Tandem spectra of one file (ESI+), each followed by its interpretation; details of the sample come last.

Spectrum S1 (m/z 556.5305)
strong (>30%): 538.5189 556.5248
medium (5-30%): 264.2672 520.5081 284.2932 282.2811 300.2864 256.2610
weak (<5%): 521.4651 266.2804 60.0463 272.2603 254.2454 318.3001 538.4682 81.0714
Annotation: Probably Cer 34:0;O3, C34H69NO4, as [M+H]+. Confidence 0.86. RT = 11.0 min.
Peak assignments: 556.5248: precursor; 538.5189: C34H68NO3+; 520.5081: C34H66NO2+; 284.2932: C18H38NO+; 282.2811: C18H36NO+; 264.2672: C18H34N+

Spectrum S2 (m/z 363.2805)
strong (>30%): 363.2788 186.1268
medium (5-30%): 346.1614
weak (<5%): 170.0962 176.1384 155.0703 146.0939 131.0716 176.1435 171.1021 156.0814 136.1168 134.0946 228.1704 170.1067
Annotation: Likely formula C25H34N2 ([M+H]+, ion C25H35N2+). A better scan would help confirm this. Confidence 0.91. RT = 11.0 min.
Peak assignments: 363.2788: precursor; 186.1268: C13H16N+; 176.1435: C12H18N+; 170.0962: C12H12N+
Ranked candidates for C25H34N2 [M+H]+: Bis(2,6-diisopropylphenyl)carbodiimide, CC(C)c1cccc(C(C)C)c1N=C=Nc1c(C(C)C)cccc1C(C)C, p=35%; not listed, p=65%

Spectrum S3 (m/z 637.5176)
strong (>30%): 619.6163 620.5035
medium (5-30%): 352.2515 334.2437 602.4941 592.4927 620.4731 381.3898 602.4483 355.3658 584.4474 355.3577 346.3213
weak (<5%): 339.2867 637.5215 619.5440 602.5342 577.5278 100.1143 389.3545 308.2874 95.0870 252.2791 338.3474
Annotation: Composition C34H73N2O6S+; not identified further. This ion alone may not settle the call. Much of the strong signal is not assigned to this ion. RT = 11.0 min

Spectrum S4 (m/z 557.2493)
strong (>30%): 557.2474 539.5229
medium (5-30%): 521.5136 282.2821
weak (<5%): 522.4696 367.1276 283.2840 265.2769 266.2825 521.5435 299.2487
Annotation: Best ion formula, uncertain: C32H38NaO7+. This ion alone may not settle the call. RT = 11.1 min

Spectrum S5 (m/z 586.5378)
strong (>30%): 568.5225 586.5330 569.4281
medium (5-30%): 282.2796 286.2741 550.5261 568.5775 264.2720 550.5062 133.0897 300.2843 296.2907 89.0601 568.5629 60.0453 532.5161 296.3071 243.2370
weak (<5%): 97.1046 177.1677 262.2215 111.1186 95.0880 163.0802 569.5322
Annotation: By mass alone: 89.0601 C4H9O2+, 60.0453 C2H6NO+. RT = 11.1 min

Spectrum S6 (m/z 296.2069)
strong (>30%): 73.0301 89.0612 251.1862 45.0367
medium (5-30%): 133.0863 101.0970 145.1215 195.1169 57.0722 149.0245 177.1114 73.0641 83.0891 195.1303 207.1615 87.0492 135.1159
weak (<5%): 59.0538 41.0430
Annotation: Likely formula C13H26O6 ([M+NH4]+, ion C13H30NO6+). Confidence 0.92. RT = 11.1 min.
Peak assignments: 251.1862: C12H27O5+; 177.1114: C8H17O4+; 145.1215: C8H17O2+; 135.1159: C10H15+; 133.0863: C6H13O3+; 101.0970: C6H13O+; 89.0612: C4H9O2+; 73.0641: C4H9O+
Ranked candidates for C13H26O6 [M+NH4]+: CCCCOCCOCCOCCOCCOC=O (in silico), p=22%; not listed, p=78%

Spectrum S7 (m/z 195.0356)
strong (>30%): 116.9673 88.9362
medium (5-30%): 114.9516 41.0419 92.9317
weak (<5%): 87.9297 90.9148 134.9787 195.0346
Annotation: Reads as inorganic or metal-containing ion. Confidence 0.80. RT = 11.1 min

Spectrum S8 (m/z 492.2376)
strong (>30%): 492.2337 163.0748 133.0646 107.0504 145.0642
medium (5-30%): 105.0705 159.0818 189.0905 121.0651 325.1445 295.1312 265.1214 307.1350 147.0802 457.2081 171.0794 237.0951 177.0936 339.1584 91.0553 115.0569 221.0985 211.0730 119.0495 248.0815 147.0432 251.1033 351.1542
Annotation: Likely formula C29H30O6 ([M+NH4]+, ion C29H34NO6+). Confidence 0.95. RT = 11.1 min.
Peak assignments: 492.2337: precursor; 339.1584: C21H23O4+; 325.1445: C20H21O4+; 307.1350: C20H19O3+; 295.1312: C19H19O3+; 265.1214: C18H17O2+; 189.0905: C12H13O2+; 171.0794: C12H11O+; 163.0748: C10H11O2+; 159.0818: C11H11O+; 147.0802: C10H11O+; 147.0432: C9H7O2+; 145.0642: C10H9O+; 133.0646: C9H9O+; 121.0651: C8H9O+; 119.0495: C8H7O+; 107.0504: C7H7O+; 105.0705: C8H9+; 91.0553: C7H7+
Ranked candidates for C29H30O6 [M+NH4]+: c1ccc(OCC2CO2)c(Cc2cccc(Cc3ccccc3OCC3CO3)c2OCC2CO2)c1, p=9%; CC(c1ccc(OCC2CO2)cc1)(c1ccc(OCC2CO2)cc1)c1ccc(OCC2CO2)cc1, p=6%; c1cc(OCC2CO2)ccc1Cc1ccc(Cc2ccc(OCC3CO3)cc2)c(OCC2CO2)c1, p=4%; not listed, p=81%

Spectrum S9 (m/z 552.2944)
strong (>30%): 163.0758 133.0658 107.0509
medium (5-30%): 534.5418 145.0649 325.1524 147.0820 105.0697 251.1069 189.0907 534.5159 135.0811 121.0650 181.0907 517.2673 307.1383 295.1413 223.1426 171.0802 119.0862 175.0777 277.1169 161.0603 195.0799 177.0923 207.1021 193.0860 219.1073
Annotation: Best ion formula, uncertain: C32H42NO7+. Confidence 0.80. RT = 11.1 min.
Peak assignments: 251.1069: C17H15O2+; 207.1021: C12H15O3+; 195.0799: C14H11O+; 193.0860: C11H13O3+; 189.0907: C12H13O2+; 177.0923: C11H13O2+; 171.0802: C12H11O+; 163.0758: C10H11O2+; 161.0603: C10H9O2+; 147.0820: C10H11O+; 145.0649: C10H9O+; 135.0811: C9H11O+; 133.0658: C9H9O+; 121.0650: C8H9O+; 119.0862: C9H11+; 105.0697: C8H9+

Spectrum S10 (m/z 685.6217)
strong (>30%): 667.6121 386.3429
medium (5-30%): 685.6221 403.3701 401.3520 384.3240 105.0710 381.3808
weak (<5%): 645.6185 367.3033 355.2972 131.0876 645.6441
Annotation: Likely formula C44H80N2O3 ([M+H]+, ion C44H81N2O3+). Confidence 0.88. RT = 11.1 min.
Peak assignments: 685.6221: precursor; 667.6121: C44H79N2O2+; 645.6185: C43H81O3+; 403.3701: C26H47N2O+; 401.3520: C26H45N2O+; 386.3429: C26H44NO+; 384.3240: C26H42NO+; 381.3808: C24H49N2O+; 105.0710: C8H9+
Ranked candidates for C44H80N2O3 [M+H]+: CCCCCCCCCCCCCCCCCC(=O)NCc1cccc(CNC(=O)CCCCCCCCCCC(O)CCCCCC)c1, p=23%; CCCCCCCCCCCCCCCCCC(=O)NCc1cccc(CNC(=O)CCCCCCCCCCCCCCCCCO)c1 (in silico), p=3%; not listed, p=74%

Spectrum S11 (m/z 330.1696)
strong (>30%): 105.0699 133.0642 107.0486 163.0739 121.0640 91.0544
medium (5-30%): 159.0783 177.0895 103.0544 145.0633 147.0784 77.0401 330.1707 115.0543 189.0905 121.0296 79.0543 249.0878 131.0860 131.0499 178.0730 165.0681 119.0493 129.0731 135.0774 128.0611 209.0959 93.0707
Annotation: [M+NH4]+ of C19H20O4; a weak lead is c1cc(OCC2CO2)ccc1Cc1ccc(OCC2CO2)cc1 or something close to it. Confidence 0.56. RT = 11.1 min.
Peak assignments: 330.1707: precursor; 209.0959: C15H13O+; 189.0905: C12H13O2+; 177.0895: C11H13O2+; 133.0642: C9H9O+; 131.0860: C10H11+; 131.0499: C9H7O+; 121.0640: C8H9O+; 121.0296: C7H5O2+; 119.0493: C8H7O+; 115.0543: C9H7+; 107.0486: C7H7O+; 105.0699: C8H9+; 103.0544: C8H7+; 93.0707: C7H9+; 91.0544: C7H7+; 79.0543: C6H7+; 77.0401: C6H5+
Ranked candidates for C19H20O4 [M+NH4]+: c1cc(OCC2CO2)ccc1Cc1ccc(OCC2CO2)cc1, p=30%; c1ccc(OCC2CO2)c(Cc2ccccc2OCC2CO2)c1, p=12%; c1ccc(OCC2CO2)c(Cc2ccc(OCC3CO3)cc2)c1, p=7%; not listed, p=51%

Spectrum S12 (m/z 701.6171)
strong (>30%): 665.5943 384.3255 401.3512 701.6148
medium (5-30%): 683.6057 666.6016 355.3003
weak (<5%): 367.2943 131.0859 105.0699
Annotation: [M+H]+ of C44H80N2O4; a weak lead is CCCCCCC(O)CCCCCCCCCCC(=O)NCc1cccc(CNC(=O)CCCCCCCCCCC(O)CCCCCC)c1 or something close to it. Confidence 0.55. RT = 11.1 min.
Peak assignments: 701.6148: precursor; 683.6057: C44H79N2O3+; 665.5943: C44H77N2O2+; 401.3512: C26H45N2O+; 384.3255: C26H42NO+; 355.3003: C25H39O+
Ranked candidates for C44H80N2O4 [M+H]+: CCCCCCC(O)CCCCCCCCCCC(=O)NCc1cccc(CNC(=O)CCCCCCCCCCC(O)CCCCCC)c1, p=55%; CCCCCCC(O)CCCCCCCCCCC(=O)NCc1ccc(CNC(=O)CCCCCCCCCCC(O)CCCCCC)cc1, p=5%; not listed, p=40%

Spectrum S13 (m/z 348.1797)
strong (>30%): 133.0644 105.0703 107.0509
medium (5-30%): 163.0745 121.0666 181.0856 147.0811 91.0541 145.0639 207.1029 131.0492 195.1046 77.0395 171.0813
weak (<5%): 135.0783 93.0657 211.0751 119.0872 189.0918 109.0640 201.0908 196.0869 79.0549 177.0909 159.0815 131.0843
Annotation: Likely formula C19H22O5 ([M+NH4]+, ion C19H26NO5+). Confidence 0.74. RT = 11.1 min.
Peak assignments: 207.1029: C12H15O3+; 181.0856: C10H13O3+; 171.0813: C12H11O+; 163.0745: C10H11O2+; 147.0811: C10H11O+; 145.0639: C10H9O+; 133.0644: C9H9O+; 131.0492: C9H7O+; 105.0703: C8H9+; 91.0541: C7H7+; 77.0395: C6H5+
Ranked candidates for C19H22O5 [M+NH4]+: OCC(O)COc1ccc(Cc2ccc(OCC3CO3)cc2)cc1, p=14%; OCC(O)COc1ccccc1Cc1ccccc1OCC1CO1, p=6%; OCC(O)COc1ccccc1Cc1ccc(OCC2CO2)cc1, p=5%; not listed, p=75%

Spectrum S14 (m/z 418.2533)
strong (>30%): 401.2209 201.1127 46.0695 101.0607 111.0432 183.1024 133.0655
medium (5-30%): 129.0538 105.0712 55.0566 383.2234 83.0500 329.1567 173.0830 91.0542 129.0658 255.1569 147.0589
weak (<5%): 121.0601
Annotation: By mass alone: 101.0607 C5H9O2+, 91.0542 C7H7+. RT = 11.1 min

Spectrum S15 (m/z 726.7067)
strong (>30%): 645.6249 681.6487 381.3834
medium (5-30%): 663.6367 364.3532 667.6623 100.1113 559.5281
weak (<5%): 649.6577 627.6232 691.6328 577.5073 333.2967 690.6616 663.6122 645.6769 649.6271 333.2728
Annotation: Neutral losses: C2H7N to 681.6487. By mass alone: 100.1113 C6H14N+. RT = 11.1 min

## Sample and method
Source given for the study: unidentified soil organisms
Instrument: TripleTOF 5600
Run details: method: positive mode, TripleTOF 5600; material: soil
Dataset: Nitrogen deposition soil samples
Accession: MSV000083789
